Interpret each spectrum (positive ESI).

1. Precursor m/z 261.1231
84.044 22
86.061 73 C4H8NO+ (C10H9NO2 lost)
103.055 47 C8H7+ (C6H10N2O3 lost)
114.055 271 C5H8NO2+ (C9H9NO lost)
115.058 32
119.050 32
120.082 999 C8H10N+ (C6H7NO3 lost)
121.085 50
126.043 52
147.042 64
149.015 24
152.059 28
167.020 22
169.063 55
170.068 534 C7H10N2O3+•
170.095 109
171.072 49
195.097 22
233.131 48
261.123 175 C14H17N2O3+ (precursor)
-> Tentatively cyclo(Phe-4-Hyp), O=C1C(Cc2ccccc2)N=C(O)C2CC(O)CN12 (C14H16N2O3, [M+H]+). Class: Carboxylic acids and derivatives. Observed at 3.0 min.
Chance of each structure for C14H16N2O3 [M+H]+: 69% cyclo(Phe-4-Hyp), O=C1C(Cc2ccccc2)N=C(O)C2CC(O)CN12; 10% cyclo(-L-Phe-D-6-Hyp), O=C1C(Cc2ccccc2)N=C(O)C2(O)CCCN12; 21% not listed

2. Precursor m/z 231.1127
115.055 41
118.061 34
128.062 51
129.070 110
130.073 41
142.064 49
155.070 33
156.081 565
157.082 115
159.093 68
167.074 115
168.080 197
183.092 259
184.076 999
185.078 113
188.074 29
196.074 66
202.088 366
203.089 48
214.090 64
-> Mass differences fit C2H5NO2 to 156.081. Low-mass fragments fit 156.081 C11H10N+, 129.070 C10H9+. Observed at 3.1 min.

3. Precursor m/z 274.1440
84.046 65
120.081 275 C8H10N+ (C8H10O3 lost)
131.072 66
142.067 68
144.080 229
166.091 98
170.060 534 C11H8NO+ (C5H12O2 lost)
172.076 609 C11H10NO+ (C5H10O2 lost)
173.069 79
174.091 74 C11H12NO+ (C5H8O2 lost)
176.072 99 C10H10NO2+ (C6H10O lost)
187.064 55
202.087 999 C12H12NO2+ (C4H8O lost)
203.088 72
224.105 111
226.085 203
227.085 58
256.132 338
274.142 94 C16H20NO3+ (precursor)
-> C16H20NO3+; most likely C16H19NO3 as [M+H]+. No structure assigned. Observed at 3.3 min.
Chance of each structure: 14% COc1c(CC2OC2(C)C)c(=O)n(C)c2ccccc12 as [M+H]+; 11% Edulinine, COc1c(CC(O)C(C)(C)O)c(=O)n(C)c2ccccc12 as [M+H-H2O]+; 11% Orijanone, COc1c(CC(=O)C(C)C)c(=O)n(C)c2ccccc12 as [M+H]+; 6% COc1c2c(nc3c(C)cccc13)OC(C(C)(C)O)C2 as [M+H]+ (in silico); 58% not listed

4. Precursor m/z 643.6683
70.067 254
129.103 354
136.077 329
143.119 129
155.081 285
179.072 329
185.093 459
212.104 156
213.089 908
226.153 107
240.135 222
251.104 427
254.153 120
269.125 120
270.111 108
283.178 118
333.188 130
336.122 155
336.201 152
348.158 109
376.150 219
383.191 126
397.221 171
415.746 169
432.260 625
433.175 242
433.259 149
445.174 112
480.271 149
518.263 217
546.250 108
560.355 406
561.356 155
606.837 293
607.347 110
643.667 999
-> Low-mass fragments fit 143.119 C7H15N2O+, 129.103 C6H13N2O+. Observed at 3.6 min.

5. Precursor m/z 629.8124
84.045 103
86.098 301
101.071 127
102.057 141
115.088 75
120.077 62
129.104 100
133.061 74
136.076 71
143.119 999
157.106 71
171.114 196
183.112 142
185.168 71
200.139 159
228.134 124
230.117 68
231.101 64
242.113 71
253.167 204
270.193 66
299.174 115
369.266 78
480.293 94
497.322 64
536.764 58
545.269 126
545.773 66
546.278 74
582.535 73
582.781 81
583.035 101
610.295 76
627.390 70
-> Low-mass fragments fit 143.119 C7H15N2O+, 136.076 C8H10NO+, 101.071 C4H9N2O+, 84.045 C4H6NO+. Observed at 3.8 min.

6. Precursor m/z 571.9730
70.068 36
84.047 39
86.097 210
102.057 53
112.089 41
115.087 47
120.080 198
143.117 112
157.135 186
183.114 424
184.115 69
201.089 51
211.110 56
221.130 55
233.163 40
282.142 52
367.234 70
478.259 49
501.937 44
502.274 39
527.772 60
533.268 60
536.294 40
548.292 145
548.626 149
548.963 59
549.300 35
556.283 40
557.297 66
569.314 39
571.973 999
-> Low-mass fragments fit 157.135 C8H17N2O+, 115.087 C5H11N2O+, 86.097 C5H12N+. Often a marker: 86.097 (leucine or isoleucine immonium); isomers are possible. Observed at 3.9 min.

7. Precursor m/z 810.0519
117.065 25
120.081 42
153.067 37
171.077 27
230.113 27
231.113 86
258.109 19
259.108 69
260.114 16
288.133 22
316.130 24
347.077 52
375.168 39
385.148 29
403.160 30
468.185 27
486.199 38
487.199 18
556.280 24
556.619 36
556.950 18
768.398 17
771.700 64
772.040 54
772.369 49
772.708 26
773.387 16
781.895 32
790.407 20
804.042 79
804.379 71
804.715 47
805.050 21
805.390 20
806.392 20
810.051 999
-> Low-mass fragments fit 171.077 C7H11N2O3+, 153.067 C7H9N2O2+, 120.081 C8H10N+, 117.065 C4H9N2O2+. Often a marker: 120.081 (phenylalanine immonium); isomers are possible. Observed at 4.0 min.

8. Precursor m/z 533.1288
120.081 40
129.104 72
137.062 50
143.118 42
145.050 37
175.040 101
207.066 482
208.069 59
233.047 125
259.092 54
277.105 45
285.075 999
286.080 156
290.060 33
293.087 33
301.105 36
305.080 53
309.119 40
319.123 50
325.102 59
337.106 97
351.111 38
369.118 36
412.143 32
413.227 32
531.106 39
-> Ion formula C25H25O13+; adduct and structure open. Observed at 4.0 min.

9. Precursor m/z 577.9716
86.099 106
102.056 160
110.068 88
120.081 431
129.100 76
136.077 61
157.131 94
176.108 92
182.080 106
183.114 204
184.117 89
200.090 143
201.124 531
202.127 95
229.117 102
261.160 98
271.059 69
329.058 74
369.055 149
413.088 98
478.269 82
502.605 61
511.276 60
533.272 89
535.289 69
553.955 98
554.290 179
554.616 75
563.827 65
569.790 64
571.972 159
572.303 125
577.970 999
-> Low-mass fragments fit 136.077 C8H10NO+, 120.081 C8H10N+, 102.056 C4H8NO2+. Often a marker: 120.081 (phenylalanine immonium); isomers are possible. Observed at 4.1 min.

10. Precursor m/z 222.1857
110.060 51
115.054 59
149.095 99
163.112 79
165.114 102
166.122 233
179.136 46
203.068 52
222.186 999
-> C14H24NO+; most likely C14H23NO as [M+H]+. No structure assigned. Observed at 4.6 min.

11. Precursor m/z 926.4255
97.030 178
105.019 326 C3H5O4+
121.100 230
127.040 551 C6H7O3+
145.049 686
145.103 140
149.133 169 C11H17+
159.117 223 C12H15+
161.132 355 C12H17+
187.149 145 C14H19+
189.164 411 C14H21+
201.164 176 C15H21+
205.195 474 C15H25+
227.180 182 C17H23+
231.048 694
241.070 133
249.060 999
255.211 475 C19H27+
259.078 157
283.207 663 C20H27O+
284.210 147
301.216 813 C20H29O2+
302.220 152
405.102 198 C16H21O12+
411.113 302 C15H23O13+
427.251 139
445.258 819 C26H37O6+
446.261 284
449.093 271 C17H21O14+
451.105 567 C24H19O9+
463.267 562
464.274 296 C33H36O2+•
589.333 231
769.322 398
887.389 146
923.009 169
-> Ion formula probably C41H68NO22+. This ion alone may not settle the call. Observed at 4.7 min.

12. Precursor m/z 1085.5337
83.049 62 C5H7O+
85.032 98
111.044 96 C6H7O2+
127.039 70 C6H7O3+
129.055 427 C6H9O3+
145.048 183
147.066 999 C6H11O4+
148.072 58
149.134 64
153.055 75 C8H9O3+
159.068 68
163.061 231 C6H11O5+
215.180 66 C16H23+
237.075 54
239.095 274
240.092 75
255.090 104
257.102 219 C12H17O6+
258.101 56
269.228 77 C20H29+
271.241 182
272.245 54
273.097 292 C12H17O7+
275.113 322 C12H19O7+
293.122 792
294.125 142
309.118 662 C12H21O9+
310.120 64
325.114 64 C12H21O10+
365.110 97 C14H21O11+
399.287 53
417.308 70
472.181 53
-> Likely Capsianoside ii, C=CC(C)(CCC=C(C)CCC=C(C)CCC=C(C)COC1OC(C)C(O)C(OC2OC(COC3OC(C)C(O)C(O)C3O)C(O)C(O)C2O)C1O)OC1OC(CO)C(O)C(O)C1OC1OC(CO)C(O)C(O)C1O or a close isomer (C50H84O25, [M+H]+). Class: Prenol lipids. Observed at 5.0 min.
Chance of each structure for C50H84O25 [M+H]+: 75% Capsianoside ii, C=CC(C)(CCC=C(C)CCC=C(C)CCC=C(C)COC1OC(C)C(O)C(OC2OC(COC3OC(C)C(O)C(O)C3O)C(O)C(O)C2O)C1O)OC1OC(CO)C(O)C(O)C1OC1OC(CO)C(O)C(O)C1O; 7% C=CC(C)(CCC=C(C)CCC=C(C)CCC=C(C)COC1OC(COC2OC(C)C(O)C(O)C2O)C(OC2OC(C)C(O)C(O)C2O)C(O)C1O)OC1OC(CO)C(O)C(O)C1OC1OC(CO)C(O)C(O)C1O; 18% not listed

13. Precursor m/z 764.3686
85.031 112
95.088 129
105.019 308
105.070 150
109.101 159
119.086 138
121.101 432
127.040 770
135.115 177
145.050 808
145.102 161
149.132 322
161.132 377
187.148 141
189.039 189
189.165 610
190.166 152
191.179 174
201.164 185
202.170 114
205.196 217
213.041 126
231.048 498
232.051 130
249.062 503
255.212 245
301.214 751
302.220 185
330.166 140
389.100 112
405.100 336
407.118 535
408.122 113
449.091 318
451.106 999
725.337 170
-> Low-mass fragments fit 161.132 C12H17+, 149.132 C11H17+, 145.102 C11H13+, 127.040 C6H7O3+, 121.101 C9H13+, 119.086 C9H11+, 109.101 C8H13+, 105.070 C8H9+, 105.019 C3H5O4+. Observed at 5.0 min.

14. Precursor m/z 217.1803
67.057 37
69.072 352
79.055 92
81.071 124 C6H9+ (C6H16O3 lost)
83.050 97 C5H7O+ (C7H18O2 lost)
83.087 204
84.089 31
87.045 55 C4H7O2+ (C8H18O lost)
91.057 109
93.071 490 C7H9+ (C5H16O3 lost)
95.051 54
95.087 294
96.090 26
97.066 461
98.072 27
101.062 42
105.044 53
105.069 40
107.065 51
107.087 609 C8H11+ (C4H14O3 lost)
108.089 34
109.074 33
109.102 296 C8H13+ (C4H12O3 lost)
110.105 52
111.082 196 C7H11O+ (C5H14O2 lost)
111.117 105 C8H15+ (C4H10O3 lost)
115.075 49
129.128 37
133.102 46 C10H13+ (C2H12O3 lost)
135.117 999 C10H15+ (C2H10O3 lost)
136.117 46
153.127 335
154.131 50
155.138 26
215.257 28
-> Ion formula probably C12H25O3+. This spectrum alone may not be enough to confirm it. Observed at 6.1 min.
Chance of each structure for C12H24O3 [M+H]+: 12% CC(C)C(=O)OCC(C)(C)C(O)C(C)C; 3% (1-hydroxy-2,2,4-trimethylpentan-3-yl) 2-methylpropanoate, CC(C)C(=O)OC(C(C)C)C(C)(C)CO; 85% not listed

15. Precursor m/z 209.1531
107.086 61 C8H11+ (C5H10O2 lost)
109.101 33 C8H13+ (C5H8O2 lost)
121.101 41 C9H13+ (C4H8O2 lost)
123.119 46
150.139 30
179.108 231 C11H15O2+ (C2H6 lost)
194.131 351 C12H18O2+•
195.135 36
209.154 999 C13H21O2+ (precursor)
-> C13H21O2+; most likely C13H20O2 as [M+H]+. No structure assigned. Class: Pyrans. Observed at 6.4 min.

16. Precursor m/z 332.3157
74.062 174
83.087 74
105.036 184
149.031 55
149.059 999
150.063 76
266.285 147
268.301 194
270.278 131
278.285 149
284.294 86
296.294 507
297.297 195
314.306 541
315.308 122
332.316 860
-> Mass differences fit H2O to 314.306, 3 H2O to 278.285, CH2O2 + H2O to 268.301. Observed at 6.5 min.

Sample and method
Source given for the study: food metagenome
Instrument: maXis
Study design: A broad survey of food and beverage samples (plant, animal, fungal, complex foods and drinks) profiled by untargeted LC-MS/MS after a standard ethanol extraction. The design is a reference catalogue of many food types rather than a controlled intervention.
Food category: food_source_plant
Setting: liquid
Extract: ethanol-water (9:1)
Method: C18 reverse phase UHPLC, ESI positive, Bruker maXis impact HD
Material: Noodle_soup_with_vegetables_Asian_style
Title: GFOP - Food - Beverage - Data set 1
Keywords: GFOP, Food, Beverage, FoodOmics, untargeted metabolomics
